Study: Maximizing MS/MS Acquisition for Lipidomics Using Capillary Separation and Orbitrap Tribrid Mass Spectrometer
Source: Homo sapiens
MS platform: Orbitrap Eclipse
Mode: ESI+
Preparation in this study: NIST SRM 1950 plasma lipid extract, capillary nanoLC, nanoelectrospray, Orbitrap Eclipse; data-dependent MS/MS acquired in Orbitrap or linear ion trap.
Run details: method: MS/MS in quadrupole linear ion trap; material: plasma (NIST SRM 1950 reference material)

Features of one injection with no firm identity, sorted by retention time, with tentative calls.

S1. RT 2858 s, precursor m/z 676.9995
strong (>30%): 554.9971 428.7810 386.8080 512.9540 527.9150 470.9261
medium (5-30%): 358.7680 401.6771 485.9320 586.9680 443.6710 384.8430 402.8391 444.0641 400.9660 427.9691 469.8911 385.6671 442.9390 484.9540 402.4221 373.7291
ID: Reads as inorganic or metal-containing ion.

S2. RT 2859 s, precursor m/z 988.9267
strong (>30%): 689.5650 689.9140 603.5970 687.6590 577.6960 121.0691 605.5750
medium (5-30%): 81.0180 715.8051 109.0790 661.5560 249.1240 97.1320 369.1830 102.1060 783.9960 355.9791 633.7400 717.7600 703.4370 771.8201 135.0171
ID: Best ion formula, uncertain: C63H122NO6+.

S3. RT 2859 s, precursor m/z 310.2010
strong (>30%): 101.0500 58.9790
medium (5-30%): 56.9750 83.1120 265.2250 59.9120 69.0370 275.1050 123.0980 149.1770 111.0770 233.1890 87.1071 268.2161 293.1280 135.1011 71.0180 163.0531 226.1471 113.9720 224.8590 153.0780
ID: Best ion formula, uncertain: C17H28NO4+. Much of the strong signal is not assigned to this ion.

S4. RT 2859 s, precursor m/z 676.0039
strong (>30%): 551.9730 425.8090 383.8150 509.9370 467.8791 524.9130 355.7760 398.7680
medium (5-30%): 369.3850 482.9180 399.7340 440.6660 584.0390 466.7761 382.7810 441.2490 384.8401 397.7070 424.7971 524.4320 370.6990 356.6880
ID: Reads as inorganic or metal-containing ion.

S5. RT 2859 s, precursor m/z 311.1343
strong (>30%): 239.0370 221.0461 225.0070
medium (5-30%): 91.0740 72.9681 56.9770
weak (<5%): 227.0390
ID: Reads as siloxane background ion. A better scan would help confirm this.

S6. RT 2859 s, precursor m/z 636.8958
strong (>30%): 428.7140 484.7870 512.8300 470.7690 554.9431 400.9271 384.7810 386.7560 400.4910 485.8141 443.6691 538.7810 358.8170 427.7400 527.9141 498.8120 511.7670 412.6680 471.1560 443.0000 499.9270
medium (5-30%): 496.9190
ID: Reads as inorganic or metal-containing ion.

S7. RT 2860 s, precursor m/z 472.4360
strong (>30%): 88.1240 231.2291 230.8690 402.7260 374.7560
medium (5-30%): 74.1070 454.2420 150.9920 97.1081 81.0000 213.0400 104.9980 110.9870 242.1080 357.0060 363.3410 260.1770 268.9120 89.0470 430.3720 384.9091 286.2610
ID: Best ion formula, uncertain: C28H58NO4+. A better scan would help confirm this. Much of the strong signal is not assigned to this ion.

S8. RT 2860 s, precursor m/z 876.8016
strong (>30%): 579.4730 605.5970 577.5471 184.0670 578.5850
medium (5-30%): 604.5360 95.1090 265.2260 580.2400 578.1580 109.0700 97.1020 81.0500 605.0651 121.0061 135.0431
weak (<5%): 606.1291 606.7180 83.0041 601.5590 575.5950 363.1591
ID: Best ion formula, uncertain: C55H106NO6+. Much of the strong signal is not assigned to this ion.

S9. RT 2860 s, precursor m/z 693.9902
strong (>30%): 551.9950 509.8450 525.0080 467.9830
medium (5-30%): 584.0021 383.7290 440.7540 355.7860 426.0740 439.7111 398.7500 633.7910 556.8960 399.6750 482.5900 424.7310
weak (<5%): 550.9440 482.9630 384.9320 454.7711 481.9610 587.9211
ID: Reads as inorganic or metal-containing ion.

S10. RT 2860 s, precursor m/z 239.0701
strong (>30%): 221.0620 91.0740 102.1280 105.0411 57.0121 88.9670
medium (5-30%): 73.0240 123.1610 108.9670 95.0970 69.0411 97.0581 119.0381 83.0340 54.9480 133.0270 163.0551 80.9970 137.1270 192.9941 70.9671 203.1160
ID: Formula: undetermined. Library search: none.

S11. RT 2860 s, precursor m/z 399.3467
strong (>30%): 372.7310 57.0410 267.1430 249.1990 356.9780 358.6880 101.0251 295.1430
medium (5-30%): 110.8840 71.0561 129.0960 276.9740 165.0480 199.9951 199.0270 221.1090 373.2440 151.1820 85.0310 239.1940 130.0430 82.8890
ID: Best ion formula, uncertain: C24H47O4+. Much of the strong signal is not assigned to this ion.

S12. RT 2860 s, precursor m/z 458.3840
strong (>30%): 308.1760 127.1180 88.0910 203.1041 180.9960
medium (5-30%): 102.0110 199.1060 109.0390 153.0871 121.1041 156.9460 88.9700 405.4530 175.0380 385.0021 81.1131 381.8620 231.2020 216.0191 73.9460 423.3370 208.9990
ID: Formula: undetermined. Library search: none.

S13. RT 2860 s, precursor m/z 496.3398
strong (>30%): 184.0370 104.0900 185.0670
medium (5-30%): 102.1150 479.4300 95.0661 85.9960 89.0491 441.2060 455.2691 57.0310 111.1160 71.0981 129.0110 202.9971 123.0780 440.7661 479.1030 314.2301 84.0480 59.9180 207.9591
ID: Best ion formula, uncertain: C24H51NO7P+. Much of the strong signal is not assigned to this ion.

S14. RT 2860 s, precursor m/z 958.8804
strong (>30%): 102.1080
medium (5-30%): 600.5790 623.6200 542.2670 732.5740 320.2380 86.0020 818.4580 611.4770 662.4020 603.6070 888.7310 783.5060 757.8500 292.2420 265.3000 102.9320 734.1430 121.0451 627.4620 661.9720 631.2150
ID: Best ion formula, uncertain: C61H116NO6+. Much of the strong signal is not assigned to this ion.

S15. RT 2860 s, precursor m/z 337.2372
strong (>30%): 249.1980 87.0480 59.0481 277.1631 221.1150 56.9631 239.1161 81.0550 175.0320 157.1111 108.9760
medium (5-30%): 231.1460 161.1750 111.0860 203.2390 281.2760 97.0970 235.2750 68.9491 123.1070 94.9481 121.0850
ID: Best ion formula, uncertain: C20H33O4+. Much of the strong signal is not assigned to this ion.

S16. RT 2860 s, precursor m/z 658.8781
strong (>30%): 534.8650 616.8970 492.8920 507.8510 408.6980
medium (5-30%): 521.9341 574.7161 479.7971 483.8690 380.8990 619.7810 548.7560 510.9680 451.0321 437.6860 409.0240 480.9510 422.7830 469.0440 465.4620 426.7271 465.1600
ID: Reads as inorganic or metal-containing ion.

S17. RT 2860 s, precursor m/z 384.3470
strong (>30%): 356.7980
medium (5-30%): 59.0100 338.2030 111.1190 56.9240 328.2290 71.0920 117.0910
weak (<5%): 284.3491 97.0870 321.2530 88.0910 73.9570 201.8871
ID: Best ion formula, uncertain: C23H46NO3+. Much of the strong signal is not assigned to this ion.

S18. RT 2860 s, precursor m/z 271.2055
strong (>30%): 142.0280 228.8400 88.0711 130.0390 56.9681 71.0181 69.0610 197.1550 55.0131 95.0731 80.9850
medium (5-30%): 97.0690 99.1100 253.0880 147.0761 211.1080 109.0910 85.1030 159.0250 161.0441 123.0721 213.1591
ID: Formula: undetermined. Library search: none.

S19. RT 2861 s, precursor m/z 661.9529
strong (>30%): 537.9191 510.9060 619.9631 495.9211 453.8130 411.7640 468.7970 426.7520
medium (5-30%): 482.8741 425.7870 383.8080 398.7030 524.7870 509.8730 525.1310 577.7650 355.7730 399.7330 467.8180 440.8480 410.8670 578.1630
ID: Reads as inorganic or metal-containing ion.

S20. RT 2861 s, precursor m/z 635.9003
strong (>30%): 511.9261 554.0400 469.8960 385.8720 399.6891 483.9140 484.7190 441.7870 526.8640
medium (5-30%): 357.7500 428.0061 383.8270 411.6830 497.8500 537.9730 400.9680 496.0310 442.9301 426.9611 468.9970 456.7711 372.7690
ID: Reads as inorganic or metal-containing ion.

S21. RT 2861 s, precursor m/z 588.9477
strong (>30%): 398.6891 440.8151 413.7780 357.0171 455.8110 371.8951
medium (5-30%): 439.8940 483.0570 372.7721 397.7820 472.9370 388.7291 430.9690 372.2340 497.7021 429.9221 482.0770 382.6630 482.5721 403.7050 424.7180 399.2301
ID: Reads as inorganic or metal-containing ion.

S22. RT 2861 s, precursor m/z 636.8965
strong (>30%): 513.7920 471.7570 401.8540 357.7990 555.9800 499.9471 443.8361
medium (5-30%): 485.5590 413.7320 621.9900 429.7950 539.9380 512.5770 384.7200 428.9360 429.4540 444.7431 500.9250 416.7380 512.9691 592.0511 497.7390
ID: Reads as inorganic or metal-containing ion.
